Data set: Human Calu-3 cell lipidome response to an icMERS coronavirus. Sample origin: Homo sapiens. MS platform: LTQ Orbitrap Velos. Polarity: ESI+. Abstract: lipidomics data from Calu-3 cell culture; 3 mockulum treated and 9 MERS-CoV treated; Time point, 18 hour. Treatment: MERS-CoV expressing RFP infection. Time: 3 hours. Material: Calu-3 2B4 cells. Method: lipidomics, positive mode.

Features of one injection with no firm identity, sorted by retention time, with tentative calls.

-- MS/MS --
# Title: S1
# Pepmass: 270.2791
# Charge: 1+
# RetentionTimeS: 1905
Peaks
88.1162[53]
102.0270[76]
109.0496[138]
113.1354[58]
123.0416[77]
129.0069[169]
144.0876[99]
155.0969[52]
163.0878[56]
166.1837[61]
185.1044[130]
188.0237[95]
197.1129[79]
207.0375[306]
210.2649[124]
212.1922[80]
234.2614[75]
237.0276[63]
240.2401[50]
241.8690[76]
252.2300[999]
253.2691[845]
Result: Best ion formula, uncertain: C17H36NO+. Some main peaks are unassigned, so the spectrum may be mixed.

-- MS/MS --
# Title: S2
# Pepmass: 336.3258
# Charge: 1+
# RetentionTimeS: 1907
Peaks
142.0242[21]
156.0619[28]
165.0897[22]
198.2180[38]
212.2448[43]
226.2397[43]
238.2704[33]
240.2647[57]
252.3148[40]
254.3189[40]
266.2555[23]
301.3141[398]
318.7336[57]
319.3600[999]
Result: Ion formula C22H42NO+; adduct and structure open. A better scan would help confirm this. Some main peaks are unassigned, so the spectrum may be mixed.

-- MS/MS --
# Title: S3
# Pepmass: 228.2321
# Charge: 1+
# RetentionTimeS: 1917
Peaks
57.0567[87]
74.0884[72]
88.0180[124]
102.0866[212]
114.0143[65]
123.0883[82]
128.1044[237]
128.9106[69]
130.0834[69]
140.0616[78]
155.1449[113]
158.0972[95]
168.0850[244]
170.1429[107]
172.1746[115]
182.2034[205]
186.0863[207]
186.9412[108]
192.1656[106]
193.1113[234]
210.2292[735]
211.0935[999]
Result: Ion formula C14H30NO+; adduct and structure open. A better scan would help confirm this.

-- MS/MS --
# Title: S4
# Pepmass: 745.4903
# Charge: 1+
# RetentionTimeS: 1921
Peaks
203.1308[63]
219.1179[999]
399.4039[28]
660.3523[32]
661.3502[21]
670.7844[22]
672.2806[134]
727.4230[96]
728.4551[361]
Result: Tentatively CC(C)(C)c1cc(O)ccc1Cn1c(=O)n(Cc2cc(C(C)(C)C)c(O)c(C(C)(C)C)c2)c(=O)n(Cc2cc(C(C)(C)C)c(O)c(C(C)(C)C)c2)c1=O or a related isomer (C44H61N3O6, [M+NH4]+). This ion alone may not settle the call.
Peaks:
- 219.1179 = C17H15+

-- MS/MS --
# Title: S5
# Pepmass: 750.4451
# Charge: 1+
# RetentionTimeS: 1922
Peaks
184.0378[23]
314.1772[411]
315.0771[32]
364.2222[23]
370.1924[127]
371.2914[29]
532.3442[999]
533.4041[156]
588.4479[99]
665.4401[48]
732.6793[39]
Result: Likely formula C44H61N3O6 ([M+Na]+, ion C44H61N3NaO6+). A better scan would help confirm this.
Peaks:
- 314.1772 = C22H22N2+•
- 370.1924 = C24H24N3O+
Candidates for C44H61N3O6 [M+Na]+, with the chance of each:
- 0.17 CC(C)(C)c1cc(Cn2c(=O)n(Cc3cc(C(C)(C)C)c(O)c(C(C)(C)C)c3)c(=O)n(Cc3cc(C(C)(C)C)c(O)c(C(C)(C)C)c3)c2=O)ccc1O
- 0.83 none of these

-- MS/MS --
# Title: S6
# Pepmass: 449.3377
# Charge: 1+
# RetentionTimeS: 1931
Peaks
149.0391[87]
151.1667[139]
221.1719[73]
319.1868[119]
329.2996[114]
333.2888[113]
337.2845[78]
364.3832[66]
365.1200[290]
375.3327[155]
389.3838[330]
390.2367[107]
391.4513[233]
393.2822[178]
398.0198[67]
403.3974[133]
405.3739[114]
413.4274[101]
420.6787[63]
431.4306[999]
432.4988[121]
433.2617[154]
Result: Best ion formula, uncertain: C26H45N2O4+. A better scan would help confirm this. Some main peaks are unassigned, so the spectrum may be mixed.

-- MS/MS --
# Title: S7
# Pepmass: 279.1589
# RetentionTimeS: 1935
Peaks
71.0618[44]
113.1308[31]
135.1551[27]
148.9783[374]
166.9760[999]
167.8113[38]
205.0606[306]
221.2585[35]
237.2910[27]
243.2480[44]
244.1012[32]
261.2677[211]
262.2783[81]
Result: Ion formula C16H23O4+; adduct and structure open. A better scan would help confirm this. Some main peaks are unassigned, so the spectrum may be mixed.

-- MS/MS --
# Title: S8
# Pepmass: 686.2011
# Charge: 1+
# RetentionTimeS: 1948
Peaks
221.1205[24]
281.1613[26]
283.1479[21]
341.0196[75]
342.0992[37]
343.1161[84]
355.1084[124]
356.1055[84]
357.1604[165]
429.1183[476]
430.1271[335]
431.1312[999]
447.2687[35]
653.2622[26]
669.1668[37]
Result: Likely siloxane background ion. A better scan would help confirm this.

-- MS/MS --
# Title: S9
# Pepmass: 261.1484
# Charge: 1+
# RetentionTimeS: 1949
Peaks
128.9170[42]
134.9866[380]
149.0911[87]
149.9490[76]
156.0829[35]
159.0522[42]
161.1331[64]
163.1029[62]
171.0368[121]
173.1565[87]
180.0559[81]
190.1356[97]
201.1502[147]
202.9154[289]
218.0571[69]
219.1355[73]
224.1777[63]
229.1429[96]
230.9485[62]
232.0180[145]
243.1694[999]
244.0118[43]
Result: Best ion formula, uncertain: C16H21O3+. A better scan would help confirm this. Some main peaks are unassigned, so the spectrum may be mixed.

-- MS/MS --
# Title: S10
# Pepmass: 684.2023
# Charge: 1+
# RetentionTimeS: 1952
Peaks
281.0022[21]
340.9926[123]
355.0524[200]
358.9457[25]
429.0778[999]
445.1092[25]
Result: Likely siloxane background ion. A better scan would help confirm this.

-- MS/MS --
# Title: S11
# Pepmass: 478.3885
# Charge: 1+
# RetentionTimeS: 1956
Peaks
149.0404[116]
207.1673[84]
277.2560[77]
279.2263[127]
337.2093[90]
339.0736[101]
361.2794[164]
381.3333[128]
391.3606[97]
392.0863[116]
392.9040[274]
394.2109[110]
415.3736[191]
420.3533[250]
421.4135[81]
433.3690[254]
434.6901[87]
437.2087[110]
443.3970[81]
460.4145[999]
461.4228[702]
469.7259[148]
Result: Best ion formula, uncertain: C29H52NO4+. Some main peaks are unassigned, so the spectrum may be mixed.

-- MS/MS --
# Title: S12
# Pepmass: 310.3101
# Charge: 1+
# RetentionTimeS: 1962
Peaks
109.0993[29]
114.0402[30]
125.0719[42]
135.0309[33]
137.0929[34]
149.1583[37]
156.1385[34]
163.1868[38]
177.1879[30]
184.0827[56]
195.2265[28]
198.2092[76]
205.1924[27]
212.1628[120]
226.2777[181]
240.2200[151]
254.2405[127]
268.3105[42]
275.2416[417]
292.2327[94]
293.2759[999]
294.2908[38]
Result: Best ion formula, uncertain: C20H40NO+. Some main peaks are unassigned, so the spectrum may be mixed.

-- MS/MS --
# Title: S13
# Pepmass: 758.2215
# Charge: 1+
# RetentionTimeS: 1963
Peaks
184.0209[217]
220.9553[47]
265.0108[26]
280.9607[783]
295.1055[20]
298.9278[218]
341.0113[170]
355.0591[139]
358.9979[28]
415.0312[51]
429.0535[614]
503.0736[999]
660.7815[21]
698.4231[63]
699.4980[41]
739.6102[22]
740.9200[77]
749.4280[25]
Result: Likely siloxane background ion. A better scan would help confirm this.

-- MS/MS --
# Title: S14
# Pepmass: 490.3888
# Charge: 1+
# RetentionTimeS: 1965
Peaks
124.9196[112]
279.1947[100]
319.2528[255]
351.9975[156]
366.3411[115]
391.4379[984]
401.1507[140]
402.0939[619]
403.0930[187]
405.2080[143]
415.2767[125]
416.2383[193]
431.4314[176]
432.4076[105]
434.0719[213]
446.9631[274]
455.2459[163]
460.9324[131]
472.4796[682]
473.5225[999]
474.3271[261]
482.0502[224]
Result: Best ion formula, uncertain: C30H52NO4+. Some main peaks are unassigned, so the spectrum may be mixed.

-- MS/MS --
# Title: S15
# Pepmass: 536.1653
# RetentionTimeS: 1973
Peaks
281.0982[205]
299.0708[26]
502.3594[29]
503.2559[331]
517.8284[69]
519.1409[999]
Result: Likely siloxane background ion. A better scan would help confirm this.
